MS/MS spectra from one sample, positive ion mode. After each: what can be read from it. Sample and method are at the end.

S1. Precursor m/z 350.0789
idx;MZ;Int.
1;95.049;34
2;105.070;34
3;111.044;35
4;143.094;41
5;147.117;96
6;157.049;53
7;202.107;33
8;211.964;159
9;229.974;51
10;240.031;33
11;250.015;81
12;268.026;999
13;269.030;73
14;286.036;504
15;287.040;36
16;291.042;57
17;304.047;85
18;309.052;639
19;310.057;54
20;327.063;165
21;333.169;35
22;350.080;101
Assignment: Fragments with one fitting formula: 157.049 C7H9O4+, 147.117 C11H15+. Retention time: 189 s.

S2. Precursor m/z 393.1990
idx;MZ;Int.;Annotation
1;69.070;7;C5H9+
2;122.021;9;C4H5NNaO2+
3;141.091;6;C8H13O2+
4;149.023;7;C8H5O3+
5;163.084;14;C7H12N2NaO+
6;164.068;7;C7H11NNaO2+
7;183.074;16;C6H12N2NaO3+
8;207.099;6;C10H16NaO3+
9;207.135;112;C11H20NaO2+
10;208.138;9;
11;251.125;29;C12H20NaO4+
12;260.125;5;C13H19NNaO3+
13;278.136;11;C13H21NNaO4+
14;286.141;7;C15H21NNaO3+
15;304.151;78;C15H23NNaO4+
16;305.154;10;
17;306.167;8;C15H25NNaO4+
18;322.161;67;C15H25NNaO5+
19;323.165;7;
20;349.172;31;C16H26N2NaO5+
21;375.186;17;
22;393.198;999;C18H30N2NaO6+ (precursor)
Assignment: Best ion formula, uncertain: C18H30N2NaO6+. Retention time: 189 s.

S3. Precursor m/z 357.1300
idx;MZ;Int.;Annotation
1;58.065;19;
2;81.070;26;C6H9+
3;84.081;18;
4;95.085;17;C7H11+
5;97.101;24;C7H13+
6;115.050;24;
7;123.117;30;C9H15+
8;145.049;35;C6H9O4+
9;158.996;18;
10;177.006;24;
11;183.112;36;
12;202.107;49;
13;213.128;17;C15H17O+
14;252.054;23;
15;270.064;179;
16;288.075;71;
17;293.080;40;
18;294.144;24;
19;315.167;28;
20;316.095;16;
21;339.159;15;
22;357.129;999;C18H22NaO6+ (precursor)
Assignment: Best ion formula, uncertain: C18H22NaO6+. This ion alone may not settle the call. Retention time: 190 s.

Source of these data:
Species: Alternaria
MS platform: Q Exactive
Material: fungal culture extract
Method: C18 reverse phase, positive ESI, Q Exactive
Extract: ethyl acetate
Time: 3 weeks
Dataset: Chemical and Genetic Fungal Diversity
Tags: LCMS, ALTERNARIA
